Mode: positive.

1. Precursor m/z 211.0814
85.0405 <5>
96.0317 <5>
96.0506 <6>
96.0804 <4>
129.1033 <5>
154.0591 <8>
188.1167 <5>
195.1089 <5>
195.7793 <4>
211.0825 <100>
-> The ion is C8H11N4O3+. A better scan would help confirm this. tR 1.3 min.

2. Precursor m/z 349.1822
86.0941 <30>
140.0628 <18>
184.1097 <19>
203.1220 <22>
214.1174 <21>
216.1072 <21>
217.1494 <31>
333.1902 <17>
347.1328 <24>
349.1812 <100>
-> Best ion formula, uncertain: C14H30NaO8+. Another ion of the same compound would help confirm this. Some main peaks are unassigned, so the spectrum may be mixed. tR 2.3 min.

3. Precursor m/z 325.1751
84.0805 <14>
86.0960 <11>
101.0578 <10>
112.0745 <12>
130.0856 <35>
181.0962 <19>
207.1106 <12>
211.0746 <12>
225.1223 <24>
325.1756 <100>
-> The ion is C16H25N2O5+. A better scan would help confirm this. (p = 0.91). tR 2.4 min.
Annotated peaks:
325.1756 precursor
225.1223 C11H17N2O3+
211.0746 C14H11O2+
207.1106 C11H15N2O2+
181.0962 C9H13N2O2+
130.0856 C6H12NO2+
112.0745 C6H10NO+
101.0578 C5H9O2+
86.0960 C5H12N+
84.0805 C5H10N+

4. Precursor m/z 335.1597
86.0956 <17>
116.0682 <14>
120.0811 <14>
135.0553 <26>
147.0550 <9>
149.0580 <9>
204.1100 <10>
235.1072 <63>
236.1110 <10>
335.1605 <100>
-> Best ion formula, uncertain: C17H23N2O5+. A better scan would help confirm this. (p = 0.82). tR 2.4 min.
Annotated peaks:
335.1605 precursor
235.1072 C12H15N2O3+
149.0580 C9H9O2+
147.0550 C8H7N2O+
135.0553 C7H7N2O+
120.0811 C8H10N+
86.0956 C5H12N+

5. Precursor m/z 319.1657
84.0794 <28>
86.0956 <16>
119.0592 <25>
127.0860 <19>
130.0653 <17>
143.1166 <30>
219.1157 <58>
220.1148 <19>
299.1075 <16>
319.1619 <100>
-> Best ion formula, uncertain: C17H23N2O4+. Another ion of the same compound would help confirm this. tR 2.3 min.

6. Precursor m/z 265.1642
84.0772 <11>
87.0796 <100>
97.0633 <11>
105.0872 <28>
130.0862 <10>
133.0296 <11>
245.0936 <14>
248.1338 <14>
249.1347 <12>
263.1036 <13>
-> Best ion formula, uncertain: C12H25O6+. A better scan would help confirm this. tR 1.9 min.

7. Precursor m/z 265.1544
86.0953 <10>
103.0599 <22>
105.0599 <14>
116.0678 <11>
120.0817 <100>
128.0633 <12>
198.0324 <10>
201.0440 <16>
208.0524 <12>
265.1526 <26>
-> The ion is C14H21N2O3+. A better scan would help confirm this. tR 1.5 min.

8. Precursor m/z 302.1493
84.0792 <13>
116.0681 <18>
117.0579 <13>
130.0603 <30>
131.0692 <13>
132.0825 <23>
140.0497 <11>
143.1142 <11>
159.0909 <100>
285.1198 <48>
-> [M+H]+ of C16H19N3O3; probably trp-pro, NC(Cc1c[nH]c2ccccc12)C(=O)N1CCCC1C(=O)O or a near isomer. Class: Carboxylic acids and derivatives. (p = 0.85). tR 2.4 min.
Candidates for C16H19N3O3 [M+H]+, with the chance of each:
trp-pro, NC(Cc1c[nH]c2ccccc12)C(=O)N1CCCC1C(=O)O, p=0.85
none of these, p=0.15
Annotated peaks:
285.1198 C16H17N2O3+
159.0909 C10H11N2+
140.0497 C10H6N+
131.0692 C6H11O3+
130.0603 C4H8N3O2+
84.0792 C5H10N+

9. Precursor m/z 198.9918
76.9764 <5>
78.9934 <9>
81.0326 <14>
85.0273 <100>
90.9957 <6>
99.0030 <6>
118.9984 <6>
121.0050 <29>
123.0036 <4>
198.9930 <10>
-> Best ion formula, uncertain: C6H9Cl2O3+. A better scan would help confirm this. (p = 0.79). tR 2.3 min.
Annotated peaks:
198.9930 precursor
121.0050 C4H6ClO2+
85.0273 C4H5O2+
81.0326 C5H5O+
78.9934 C2H4ClO+

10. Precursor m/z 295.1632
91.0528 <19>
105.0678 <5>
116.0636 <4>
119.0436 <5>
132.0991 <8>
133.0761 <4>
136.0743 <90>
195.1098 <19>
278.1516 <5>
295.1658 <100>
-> C15H23N2O4+; most likely C15H22N2O4 as [M+H]+. No structure assigned. Class: Carboxylic acids and derivatives. (p = 0.80). tR 2.0 min.
Candidates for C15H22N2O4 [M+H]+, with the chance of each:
H-Tyr-Leu-OH, CC(C)CC(NC(=O)C(N)Cc1ccc(O)cc1)C(=O)O, p=0.15
H-Tyr-Ile-OH, CCC(C)C(NC(=O)C(N)Cc1ccc(O)cc1)C(=O)O, p=0.03
none of these, p=0.82
Annotated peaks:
295.1658 precursor
195.1098 C10H15N2O2+
136.0743 C8H10NO+
133.0761 C8H9N2+
119.0436 C3H7N2O3+
105.0678 C8H9+
91.0528 C7H7+

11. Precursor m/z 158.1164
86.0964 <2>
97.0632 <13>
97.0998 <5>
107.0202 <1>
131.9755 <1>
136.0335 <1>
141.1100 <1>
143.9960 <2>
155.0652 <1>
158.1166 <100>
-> C8H16NO2+; most likely C8H15NO2 as [M+H]+. No structure assigned. A better scan would help confirm this. (p = 0.88). tR 2.1 min.
Annotated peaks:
158.1166 precursor
97.0998 C7H13+
97.0632 C6H9O+
86.0964 C5H12N+

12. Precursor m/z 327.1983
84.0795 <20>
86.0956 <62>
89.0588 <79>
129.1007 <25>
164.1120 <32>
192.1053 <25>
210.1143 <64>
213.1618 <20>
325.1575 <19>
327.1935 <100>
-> Fragments with one fitting formula: 89.0588 C4H9O2+, 86.0956 C5H12N+, 84.0795 C5H10N+. Possible markers: 89.0588 (polyethylene glycol unit), 86.0956 (leucine or isoleucine immonium), 84.0795 (lysine or pipecolate immonium). No formula scored well. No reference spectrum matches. tR 2.3 min.

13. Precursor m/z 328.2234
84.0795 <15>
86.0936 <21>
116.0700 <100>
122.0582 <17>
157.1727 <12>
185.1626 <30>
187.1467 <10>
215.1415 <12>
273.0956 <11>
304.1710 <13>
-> C16H30N3O4+; most likely C16H29N3O4 as [M+H]+. No structure assigned. A better scan would help confirm this. (p = 0.74). tR 2.2 min.
Candidates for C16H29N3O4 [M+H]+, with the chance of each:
Ile-Val-Pro, CCC(C)C(N)C(=O)NC(C(=O)N1CCCC1C(=O)O)C(C)C, p=0.13
Val-Leu-Pro, CC(C)CC(NC(=O)C(N)C(C)C)C(=O)N1CCCC1C(=O)O, p=0.13
Leu-Val-Pro, CC(C)CC(N)C(=O)NC(C(=O)N1CCCC1C(=O)O)C(C)C, p=0.12
Val-Ile-Pro, CCC(C)C(NC(=O)C(N)C(C)C)C(=O)N1CCCC1C(=O)O, p=0.11
none of these, p=0.51
Annotated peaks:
215.1415 C15H19O+
187.1467 C14H19+
185.1626 C10H21N2O+
122.0582 C7H8NO+
116.0700 C5H10NO2+
84.0795 C5H10N+

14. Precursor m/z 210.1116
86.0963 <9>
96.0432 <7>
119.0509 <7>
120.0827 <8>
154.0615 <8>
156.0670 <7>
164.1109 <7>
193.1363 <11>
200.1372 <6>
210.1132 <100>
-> Best ion formula, uncertain: C11H16NO3+. tR 1.2 min.

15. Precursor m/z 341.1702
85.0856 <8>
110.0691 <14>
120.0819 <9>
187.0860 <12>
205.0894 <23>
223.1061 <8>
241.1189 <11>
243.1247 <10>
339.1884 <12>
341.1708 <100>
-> No formula scored well. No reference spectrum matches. tR 2.2 min.

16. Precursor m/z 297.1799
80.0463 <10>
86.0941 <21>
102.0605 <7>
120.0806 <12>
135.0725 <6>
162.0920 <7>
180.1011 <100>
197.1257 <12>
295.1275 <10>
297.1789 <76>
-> Best ion formula, uncertain: C15H25N2O4+. Another ion of the same compound would help confirm this. (p = 0.73). tR 2.3 min.
Annotated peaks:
297.1789 precursor
197.1257 C10H17N2O2+
180.1011 C10H14NO2+
120.0806 C8H10N+

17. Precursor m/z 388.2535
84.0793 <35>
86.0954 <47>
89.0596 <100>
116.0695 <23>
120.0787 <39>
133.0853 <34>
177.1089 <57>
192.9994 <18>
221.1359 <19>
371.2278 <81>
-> Best ion formula, uncertain: C16H38NO9+. tR 2.4 min.

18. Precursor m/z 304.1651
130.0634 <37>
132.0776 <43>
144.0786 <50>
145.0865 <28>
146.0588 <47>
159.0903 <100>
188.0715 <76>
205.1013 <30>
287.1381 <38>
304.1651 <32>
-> [M+H]+ of C16H21N3O3; probably Val-trp, CC(C)C(N)C(=O)NC(Cc1c[nH]c2ccccc12)C(=O)O or a near isomer. Class: Carboxylic acids and derivatives. (p = 0.76). tR 2.3 min.
Candidates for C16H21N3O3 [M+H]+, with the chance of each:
Val-trp, CC(C)C(N)C(=O)NC(Cc1c[nH]c2ccccc12)C(=O)O, p=0.23
2-(2-aminopentanoylamino)-3-(1H-indol-3-yl)propanoic acid, CCCC(N)C(=O)NC(Cc1c[nH]c2ccccc12)C(=O)O, p=0.19
tryptophylvaline, CC(C)C(NC(=O)C(N)Cc1c[nH]c2ccccc12)C(=O)O, p=0.08
none of these, p=0.50
Annotated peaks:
304.1651 precursor
287.1381 C16H19N2O3+
159.0903 C10H11N2+
146.0588 C9H8NO+
145.0865 C7H13O3+
144.0786 C10H10N+
130.0634 C9H8N+

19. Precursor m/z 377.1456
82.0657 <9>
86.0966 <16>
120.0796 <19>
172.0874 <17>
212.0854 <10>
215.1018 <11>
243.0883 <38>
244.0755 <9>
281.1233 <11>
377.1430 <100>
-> [M+H]+ of C17H20N4O6; best candidate, uncertain: Riboflavin, Cc1cc2nc3c(=O)[nH]c(=O)nc-3n(CC(O)C(O)C(O)CO)c2cc1C. (p = 0.58). tR 2.4 min.
Candidates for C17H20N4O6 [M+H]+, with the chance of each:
Riboflavin, Cc1cc2nc3c(=O)[nH]c(=O)nc-3n(CC(O)C(O)C(O)CO)c2cc1C, p=0.58
none of these, p=0.42
Annotated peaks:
377.1430 precursor
281.1233 C12H17N4O4+
215.1018 C9H15N2O4+
212.0854 C5H14N3O6+
120.0796 C8H10N+
86.0966 C5H12N+
82.0657 C5H8N+

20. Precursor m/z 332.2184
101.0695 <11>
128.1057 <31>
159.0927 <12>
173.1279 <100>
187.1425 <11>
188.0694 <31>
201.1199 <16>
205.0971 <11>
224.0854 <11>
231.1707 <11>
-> The ion is C15H30N3O5+. A better scan would help confirm this. (p = 0.96). tR 2.2 min.
Candidates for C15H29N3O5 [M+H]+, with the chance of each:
Ser-Leu-Leu, CC(C)CC(NC(=O)C(CC(C)C)NC(=O)C(N)CO)C(=O)O, p=0.13
Thr-Val-Ile, CCC(C)C(NC(=O)C(NC(=O)C(N)C(C)O)C(C)C)C(=O)O, p=0.13
Ser-Ile-Ile, CCC(C)C(NC(=O)C(NC(=O)C(N)CO)C(C)CC)C(=O)O, p=0.13
Thr-Val-Leu, CC(C)CC(NC(=O)C(NC(=O)C(N)C(C)O)C(C)C)C(=O)O, p=0.05
Ser-Leu-Ile, CCC(C)C(NC(=O)C(CC(C)C)NC(=O)C(N)CO)C(=O)O, p=0.05
none of these, p=0.51
Annotated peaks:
231.1707 C11H23N2O3+
187.1425 C9H19N2O2+
173.1279 C8H17N2O2+
128.1057 C7H14NO+
101.0695 C4H9N2O+

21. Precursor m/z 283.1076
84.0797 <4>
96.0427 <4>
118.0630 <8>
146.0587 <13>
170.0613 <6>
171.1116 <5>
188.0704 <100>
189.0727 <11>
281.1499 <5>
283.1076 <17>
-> The ion is C16H15N2O3+. A better scan would help confirm this. (p = 0.92). tR 2.3 min.
Candidates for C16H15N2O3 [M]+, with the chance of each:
O=C(O)C(Cc1c[nH]c2ccccc12)[n+]1cccc(O)c1 (in silico), p=0.18
none of these, p=0.82
Annotated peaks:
283.1076 precursor
188.0704 C11H10NO2+
146.0587 C9H8NO+
118.0630 C8H8N+

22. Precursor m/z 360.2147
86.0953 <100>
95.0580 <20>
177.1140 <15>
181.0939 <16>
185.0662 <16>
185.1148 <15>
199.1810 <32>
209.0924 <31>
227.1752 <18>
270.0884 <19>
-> Best ion formula, uncertain: C16H30N3O6+. A better scan would help confirm this. (p = 0.75). tR 1.4 min.
Candidates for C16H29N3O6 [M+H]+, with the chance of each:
Leu-Leu-Asp, CC(C)CC(N)C(=O)NC(CC(C)C)C(=O)NC(CC(=O)O)C(=O)O, p=0.15
Ile-Leu-Asp, CCC(C)C(N)C(=O)NC(CC(C)C)C(=O)NC(CC(=O)O)C(=O)O, p=0.07
Ile-Ile-Asp, CCC(C)C(N)C(=O)NC(C(=O)NC(CC(=O)O)C(=O)O)C(C)CC, p=0.06
Leu-Ile-Asp, CCC(C)C(NC(=O)C(N)CC(C)C)C(=O)NC(CC(=O)O)C(=O)O, p=0.05
Leu-Asp-Leu, CC(C)CC(N)C(=O)NC(CC(=O)O)C(=O)NC(CC(C)C)C(=O)O, p=0.03
none of these, p=0.64
Annotated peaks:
227.1752 C12H23N2O2+
199.1810 C11H23N2O+
86.0953 C5H12N+

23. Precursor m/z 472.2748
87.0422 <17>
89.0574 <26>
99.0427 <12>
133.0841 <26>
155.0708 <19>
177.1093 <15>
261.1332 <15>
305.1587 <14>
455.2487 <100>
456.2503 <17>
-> C20H42NO11+; most likely C20H38O11 as [M+NH4]+. No structure assigned. (p = 0.88). tR 2.4 min.
Candidates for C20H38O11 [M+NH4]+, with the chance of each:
OCCOCCOCCOCCOC=COC=COCCOCCOCCOCCO (in silico), p=0.06
OCCOCCOCCOCCOC1COC2C(OCCOCCOCCO)COC12 (in silico), p=0.04
none of these, p=0.90
Annotated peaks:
455.2487 C20H39O11+
155.0708 C8H11O3+
133.0841 C6H13O3+
99.0427 C5H7O2+
87.0422 C4H7O2+

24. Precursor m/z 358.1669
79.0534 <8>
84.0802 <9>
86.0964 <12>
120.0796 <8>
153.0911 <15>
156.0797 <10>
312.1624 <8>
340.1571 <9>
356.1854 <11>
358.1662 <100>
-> Best ion formula, uncertain: C18H26ClN3NaO+. Another ion of the same compound would help confirm this. tR 2.4 min.

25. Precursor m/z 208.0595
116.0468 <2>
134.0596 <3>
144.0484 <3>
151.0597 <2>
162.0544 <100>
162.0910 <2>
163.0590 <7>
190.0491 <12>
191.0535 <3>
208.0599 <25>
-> C10H10NO4+; most likely C10H9NO4 as [M+H]+. No structure assigned. Class: Indoles and derivatives. A better scan would help confirm this. (p = 0.93). tR 1.5 min.
Candidates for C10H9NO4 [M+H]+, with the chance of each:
2-(7-hydroxy-2-oxo-1,3-dihydroindol-3-yl)acetic acid, O=C(O)CC1C(=O)Nc2c(O)cccc21, p=0.12
2-(6-hydroxy-2-oxo-1,3-dihydroindol-3-yl)acetic acid, O=C(O)CC1C(=O)Nc2cc(O)ccc21, p=0.04
2-(5-hydroxy-2-oxo-1,3-dihydroindol-3-yl)acetic acid, O=C(O)CC1C(=O)Nc2ccc(O)cc21 (in silico), p=0.03
none of these, p=0.81
Annotated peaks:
208.0599 precursor
190.0491 C10H8NO3+
162.0544 C9H8NO2+

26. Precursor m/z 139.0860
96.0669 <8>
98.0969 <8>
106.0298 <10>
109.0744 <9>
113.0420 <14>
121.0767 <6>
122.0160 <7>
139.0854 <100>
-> Best ion formula, uncertain: C7H11N2O+. tR 1.4 min.

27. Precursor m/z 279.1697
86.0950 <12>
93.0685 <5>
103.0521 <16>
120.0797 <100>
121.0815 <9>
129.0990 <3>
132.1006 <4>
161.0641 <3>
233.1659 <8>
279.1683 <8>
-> Tentatively H-Phe-Leu-OH, CC(C)CC(NC(=O)C(N)Cc1ccccc1)C(=O)O or a related isomer (C15H22N2O3, [M+H]+). Class: Carboxylic acids and derivatives. (p = 0.53). tR 2.4 min.
Annotated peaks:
279.1683 precursor
132.1006 C6H14NO2+
120.0797 C8H10N+
103.0521 C8H7+
93.0685 C7H9+
86.0950 C5H12N+

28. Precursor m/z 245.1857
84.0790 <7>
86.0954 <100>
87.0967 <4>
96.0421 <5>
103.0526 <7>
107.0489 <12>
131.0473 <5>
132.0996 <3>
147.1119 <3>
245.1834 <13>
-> C12H25N2O3+; most likely C12H24N2O3 as [M+H]+. No structure assigned. Class: Carboxylic acids and derivatives. (p = 0.91). tR 2.2 min.
Candidates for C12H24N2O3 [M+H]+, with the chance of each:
Leucylleucine, CC(C)CC(N)C(=O)NC(CC(C)C)C(=O)O, p=0.30
H-Leu-Ile-OH, CCC(C)C(NC(=O)C(N)CC(C)C)C(=O)O, p=0.04
H-Ile-Leu-OH, CCC(C)C(N)C(=O)NC(CC(C)C)C(=O)O, p=0.03
none of these, p=0.63
Annotated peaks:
245.1834 precursor
131.0473 C9H7O+
107.0489 C7H7O+
103.0526 C8H7+
86.0954 C5H12N+
84.0790 C5H10N+

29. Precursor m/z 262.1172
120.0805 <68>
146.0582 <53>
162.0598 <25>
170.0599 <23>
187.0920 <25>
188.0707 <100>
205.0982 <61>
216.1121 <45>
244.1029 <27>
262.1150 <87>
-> [M+H]+ of C13H15N3O3; probably Glycyl-tryptophan, NCC(=O)NC(Cc1c[nH]c2ccccc12)C(=O)O or a near isomer. Class: Carboxylic acids and derivatives. (p = 0.70). tR 1.6 min.
Candidates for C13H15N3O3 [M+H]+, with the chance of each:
Glycyl-tryptophan, NCC(=O)NC(Cc1c[nH]c2ccccc12)C(=O)O, p=0.70
none of these, p=0.30
Annotated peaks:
262.1150 precursor
216.1121 C12H14N3O+
188.0707 C11H10NO2+
170.0599 C11H8NO+
146.0582 C9H8NO+
120.0805 C8H10N+

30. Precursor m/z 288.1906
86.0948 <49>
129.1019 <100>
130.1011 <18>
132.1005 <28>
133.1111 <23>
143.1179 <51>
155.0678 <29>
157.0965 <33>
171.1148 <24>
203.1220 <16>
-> Best ion formula, uncertain: C13H26N3O4+. A better scan would help confirm this. tR 2.1 min.

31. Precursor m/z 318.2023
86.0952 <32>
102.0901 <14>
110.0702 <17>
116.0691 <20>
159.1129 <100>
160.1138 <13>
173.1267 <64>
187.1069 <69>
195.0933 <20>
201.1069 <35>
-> C14H28N3O5+; most likely C14H27N3O5 as [M+H]+. No structure assigned. A better scan would help confirm this. (p = 0.74). tR 2.2 min.
Candidates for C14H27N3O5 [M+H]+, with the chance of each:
Ser-Val-Ile, CCC(C)C(NC(=O)C(NC(=O)C(N)CO)C(C)C)C(=O)O, p=0.16
Ser-Ile-Val, CCC(C)C(NC(=O)C(N)CO)C(=O)NC(C(=O)O)C(C)C, p=0.09
Ser-Leu-Val, CC(C)CC(NC(=O)C(N)CO)C(=O)NC(C(=O)O)C(C)C, p=0.08
Ser-Val-Leu, CC(C)CC(NC(=O)C(NC(=O)C(N)CO)C(C)C)C(=O)O, p=0.06
Leu-Ser-Val, CC(C)CC(N)C(=O)NC(CO)C(=O)NC(C(=O)O)C(C)C, p=0.06
none of these, p=0.55
Annotated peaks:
187.1069 C8H15N2O3+
173.1267 C8H17N2O2+
159.1129 C7H15N2O2+
116.0691 C5H10NO2+
110.0702 C5H8N3+
102.0901 C5H12NO+
86.0952 C5H12N+

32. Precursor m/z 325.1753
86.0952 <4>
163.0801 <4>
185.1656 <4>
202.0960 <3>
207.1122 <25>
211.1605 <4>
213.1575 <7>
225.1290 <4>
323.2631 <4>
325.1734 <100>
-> Best ion formula, uncertain: C16H25N2O5+. A better scan would help confirm this. (p = 0.83). tR 2.0 min.
Annotated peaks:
325.1734 precursor
213.1575 C11H21N2O2+
207.1122 C11H15N2O2+
86.0952 C5H12N+

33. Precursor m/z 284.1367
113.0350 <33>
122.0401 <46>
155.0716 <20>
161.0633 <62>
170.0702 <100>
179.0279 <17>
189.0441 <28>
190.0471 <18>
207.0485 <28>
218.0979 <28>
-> No formula scored well. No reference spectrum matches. tR 1.9 min.

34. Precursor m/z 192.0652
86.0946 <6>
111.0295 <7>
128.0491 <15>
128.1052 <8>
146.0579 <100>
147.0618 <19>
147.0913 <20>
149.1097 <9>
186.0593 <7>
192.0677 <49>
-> C10H10NO3+; most likely C10H9NO3 as [M+H]+. No structure assigned. A better scan would help confirm this. (p = 0.80). tR 2.3 min.
Candidates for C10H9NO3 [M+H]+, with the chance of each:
(2-oxo-2,3-dihydro-1H-indol-3-yl)acetic acid, O=C(O)CC1C(O)=Nc2ccccc21, p=0.20
2-(3-hydroxy-2H-isoindol-1-yl)acetic acid, O=C(O)Cc1[nH]c(O)c2ccccc12, p=0.04
none of these, p=0.76
Annotated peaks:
146.0579 C9H8NO+
128.0491 C9H6N+

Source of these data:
Sample origin: Homo sapiens
MS platform: maXis
Study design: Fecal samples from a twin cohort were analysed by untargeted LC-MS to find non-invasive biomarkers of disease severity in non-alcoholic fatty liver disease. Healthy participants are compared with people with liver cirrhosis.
This injection: extract: methanol-water (1:1); clinical group: healthy; material: feces; method: reverse phase C18, ESI positive, maXis II
Study: twin study
